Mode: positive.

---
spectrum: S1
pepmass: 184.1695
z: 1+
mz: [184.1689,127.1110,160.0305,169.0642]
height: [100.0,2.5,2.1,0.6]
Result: Ion formula C11H22NO+; adduct and structure open. Eluted at 289 s.

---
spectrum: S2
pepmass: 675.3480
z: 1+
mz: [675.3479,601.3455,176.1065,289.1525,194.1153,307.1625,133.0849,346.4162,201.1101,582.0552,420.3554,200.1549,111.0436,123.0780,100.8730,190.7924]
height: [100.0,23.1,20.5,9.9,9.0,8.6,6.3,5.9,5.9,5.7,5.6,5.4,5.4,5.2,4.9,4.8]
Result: Neutral losses: C2H2O3 to 601.3455. Fragments with one fitting formula: 133.0849 C6H13O3+, 111.0436 C6H7O2+. Possible markers: 133.0849 (polyethylene glycol unit). No confident formula. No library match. Eluted at 295 s.

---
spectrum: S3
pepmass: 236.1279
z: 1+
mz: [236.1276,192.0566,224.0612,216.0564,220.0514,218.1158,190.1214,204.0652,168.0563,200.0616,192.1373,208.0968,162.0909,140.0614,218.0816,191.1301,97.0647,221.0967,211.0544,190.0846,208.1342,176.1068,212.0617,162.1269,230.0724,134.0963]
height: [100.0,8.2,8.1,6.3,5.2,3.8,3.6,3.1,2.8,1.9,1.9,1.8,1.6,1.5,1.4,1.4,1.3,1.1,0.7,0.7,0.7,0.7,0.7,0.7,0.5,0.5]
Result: Likely formula C13H17NO3 ([M+H]+, ion C13H18NO3+). Eluted at 297 s.

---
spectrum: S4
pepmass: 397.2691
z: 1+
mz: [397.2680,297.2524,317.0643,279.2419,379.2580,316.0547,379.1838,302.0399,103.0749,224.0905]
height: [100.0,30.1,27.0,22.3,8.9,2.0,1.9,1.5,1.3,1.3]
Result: Ion formula probably C21H37N2O5+. This scan alone may not settle the call. Estimated probability 0.82. Eluted at 314 s.
Peaks: 103.0749: C5H11O2+ | 224.0905: C11H14NO4+ | 279.2419: C17H31N2O+ | 297.2524: C17H33N2O2+ | 379.2580: C21H35N2O4+ (H2O lost) | 397.2680: C21H37N2O5+ precursor

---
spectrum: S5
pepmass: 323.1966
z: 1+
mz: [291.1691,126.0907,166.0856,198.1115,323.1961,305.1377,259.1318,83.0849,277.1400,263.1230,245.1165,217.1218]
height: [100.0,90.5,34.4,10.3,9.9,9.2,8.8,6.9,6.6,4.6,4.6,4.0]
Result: Ion formula C17H27N2O4+; adduct and structure open. This scan alone may not settle the call. Estimated probability 0.93. Eluted at 307 s.
Peaks: 83.0849: C6H11+ | 126.0907: C7H12NO+ | 166.0856: C9H12NO2+ | 198.1115: C10H16NO3+ | 217.1218: C14H17O2+ | 245.1165: C15H17O3+ (C2H10N2O lost) | 259.1318: C16H19O3+ (CH8N2O lost) | 291.1691: C16H23N2O3+ (CH4O lost) | 323.1961: C17H27N2O4+ precursor

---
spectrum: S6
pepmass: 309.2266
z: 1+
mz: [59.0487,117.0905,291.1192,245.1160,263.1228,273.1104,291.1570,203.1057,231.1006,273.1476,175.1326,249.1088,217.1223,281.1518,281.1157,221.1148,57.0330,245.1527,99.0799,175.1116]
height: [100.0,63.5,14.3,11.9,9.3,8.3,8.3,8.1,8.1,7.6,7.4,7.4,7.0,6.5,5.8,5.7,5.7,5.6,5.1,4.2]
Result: Likely PPG (5), CC(O)COC(C)COC(C)COC(C)COC(C)CO or a close isomer (C15H32O6, [M+H]+). Class: Organooxygen compounds. Estimated probability 0.72. Eluted at 302 s.
Peaks: 57.0330: C3H5O+ | 59.0487: C3H7O+ | 99.0799: C6H11O+ | 117.0905: C6H13O2+ | 175.1326: C9H19O3+
Candidates for C15H32O6 [M+H]+, with the chance of each: PPG (5), CC(O)COC(C)COC(C)COC(C)COC(C)CO 0.43 | CC(O)COC(C)COCC(C)OCC(C)OCC(C)O 0.11 | CC(O)COCC(C)OC(C)COCC(C)OC(C)CO 0.03 | none of these 0.43

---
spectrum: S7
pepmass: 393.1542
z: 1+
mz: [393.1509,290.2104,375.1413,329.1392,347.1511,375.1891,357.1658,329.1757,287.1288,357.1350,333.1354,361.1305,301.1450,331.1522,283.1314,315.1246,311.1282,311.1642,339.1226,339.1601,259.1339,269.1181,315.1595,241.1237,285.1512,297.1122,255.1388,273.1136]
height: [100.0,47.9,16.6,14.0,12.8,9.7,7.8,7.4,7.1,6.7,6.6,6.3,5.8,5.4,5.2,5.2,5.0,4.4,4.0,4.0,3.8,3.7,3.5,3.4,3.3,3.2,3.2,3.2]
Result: Ion formula C20H25O8+; adduct and structure open. This scan alone may not settle the call. Eluted at 290 s.

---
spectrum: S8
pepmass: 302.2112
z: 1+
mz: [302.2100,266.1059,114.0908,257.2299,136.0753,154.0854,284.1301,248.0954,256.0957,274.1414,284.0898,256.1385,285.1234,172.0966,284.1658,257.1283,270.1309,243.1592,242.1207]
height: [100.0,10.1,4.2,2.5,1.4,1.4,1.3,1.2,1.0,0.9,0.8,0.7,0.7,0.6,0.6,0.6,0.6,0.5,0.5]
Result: Fragments with one fitting formula: 154.0854 C8H12NO2+, 136.0753 C8H10NO+, 114.0908 C6H12NO+. No confident formula. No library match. Eluted at 289 s.

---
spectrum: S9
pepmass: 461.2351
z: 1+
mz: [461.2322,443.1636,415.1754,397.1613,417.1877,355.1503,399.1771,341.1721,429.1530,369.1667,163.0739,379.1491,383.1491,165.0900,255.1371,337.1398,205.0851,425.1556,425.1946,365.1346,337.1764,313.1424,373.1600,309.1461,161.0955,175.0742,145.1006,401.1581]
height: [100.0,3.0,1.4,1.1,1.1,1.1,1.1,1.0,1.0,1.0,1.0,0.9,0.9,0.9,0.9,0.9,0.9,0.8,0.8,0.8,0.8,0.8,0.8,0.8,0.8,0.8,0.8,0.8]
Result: Ion formula probably C20H38NaO10+. This ion alone may not settle the call. Eluted at 312 s.

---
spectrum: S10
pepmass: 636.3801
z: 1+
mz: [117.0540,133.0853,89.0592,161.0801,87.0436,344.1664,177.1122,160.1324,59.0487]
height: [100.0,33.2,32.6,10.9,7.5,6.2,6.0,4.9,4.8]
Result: [M+NH4]+ of C27H54O15, probably COC(=O)COCCOCCOCCOCCOCCOCCOCCOCCOCCOCCOCCOCCO. Estimated probability 0.74. Eluted at 286 s.
Peaks: 59.0487: C3H7O+ | 87.0436: C4H7O2+ | 89.0592: C4H9O2+ (*CCOCCO) | 117.0540: C5H9O3+ | 133.0853: C6H13O3+ (*CCOCCOCCO) | 160.1324: C8H18NO2+ | 161.0801: C7H13O4+ | 177.1122: C8H17O4+ (*CCOCCOCCOCCO)
Candidates for C27H54O15 [M+NH4]+, with the chance of each: COC(=O)COCCOCCOCCOCCOCCOCCOCCOCCOCCOCCOCCOCCO 0.74 | O=C(O)CCOCCOCCOCCOCCOCCOCCOCCOCCOCCOCCOCCOCCO 0.06 | none of these 0.20

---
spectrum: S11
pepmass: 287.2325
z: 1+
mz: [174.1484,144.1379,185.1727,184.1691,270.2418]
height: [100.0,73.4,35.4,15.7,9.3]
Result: Ion formula probably C15H31N2O3+. This scan alone may not settle the call. Estimated probability 0.69. Eluted at 288 s.
Peaks: 144.1379: C8H18NO+ | 174.1484: C9H20NO2+ | 184.1691: C11H22NO+

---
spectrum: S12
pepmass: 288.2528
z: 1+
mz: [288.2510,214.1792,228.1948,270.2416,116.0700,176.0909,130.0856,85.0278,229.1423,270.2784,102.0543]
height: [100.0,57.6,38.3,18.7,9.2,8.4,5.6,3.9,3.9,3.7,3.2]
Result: [M+H]+ of C16H33NO3; a weak lead is 2-(dodecylamino)-3-hydroxybutanoic acid, CCCCCCCCCCCCNC(C(=O)O)C(C)O or something close to it. Estimated probability 0.54. Eluted at 302 s.
Peaks: 85.0278: C4H5O2+ | 102.0543: C4H8NO2+ | 116.0700: C5H10NO2+ | 130.0856: C6H12NO2+ | 214.1792: C12H24NO2+ (C4H10O lost) | 228.1948: C13H26NO2+ (C3H8O lost) | 270.2416: C16H32NO2+ (H2O lost) | 288.2510: C16H34NO3+ precursor
Candidates for C16H33NO3 [M+H]+, with the chance of each: 2-(dodecylamino)-3-hydroxybutanoic acid, CCCCCCCCCCCCNC(C(=O)O)C(C)O 0.21 | CCCCCCCCCCCCCNC(CO)C(=O)O 0.07 | none of these 0.72

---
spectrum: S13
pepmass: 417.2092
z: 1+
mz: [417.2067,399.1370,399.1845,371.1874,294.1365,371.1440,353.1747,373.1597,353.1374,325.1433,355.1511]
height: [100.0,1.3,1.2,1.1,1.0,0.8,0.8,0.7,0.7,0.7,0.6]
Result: Ion formula C18H34NaO9+; adduct and structure open. This ion alone may not settle the call. Eluted at 303 s.

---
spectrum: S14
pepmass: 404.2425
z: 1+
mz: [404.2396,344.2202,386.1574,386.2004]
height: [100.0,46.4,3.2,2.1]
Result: Ion formula probably C23H34NO5+. Estimated probability 0.68. Eluted at 309 s.
Peaks: 344.2202: C21H30NO3+ (C2H4O2 lost) | 404.2396: C23H34NO5+ precursor

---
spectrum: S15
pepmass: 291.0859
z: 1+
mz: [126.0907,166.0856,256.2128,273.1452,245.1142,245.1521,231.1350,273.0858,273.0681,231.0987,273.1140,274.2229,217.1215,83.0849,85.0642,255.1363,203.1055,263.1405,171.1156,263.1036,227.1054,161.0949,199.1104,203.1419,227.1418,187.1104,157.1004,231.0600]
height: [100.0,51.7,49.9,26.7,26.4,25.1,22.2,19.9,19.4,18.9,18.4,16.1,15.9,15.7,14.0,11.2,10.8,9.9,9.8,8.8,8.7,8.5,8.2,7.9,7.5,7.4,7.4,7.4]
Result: Ion formula probably C15H15O6+. This scan alone may not settle the call. Eluted at 309 s.

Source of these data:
Source given for the study: environmental samples
Instrument: LTQ Orbitrap Elite
Study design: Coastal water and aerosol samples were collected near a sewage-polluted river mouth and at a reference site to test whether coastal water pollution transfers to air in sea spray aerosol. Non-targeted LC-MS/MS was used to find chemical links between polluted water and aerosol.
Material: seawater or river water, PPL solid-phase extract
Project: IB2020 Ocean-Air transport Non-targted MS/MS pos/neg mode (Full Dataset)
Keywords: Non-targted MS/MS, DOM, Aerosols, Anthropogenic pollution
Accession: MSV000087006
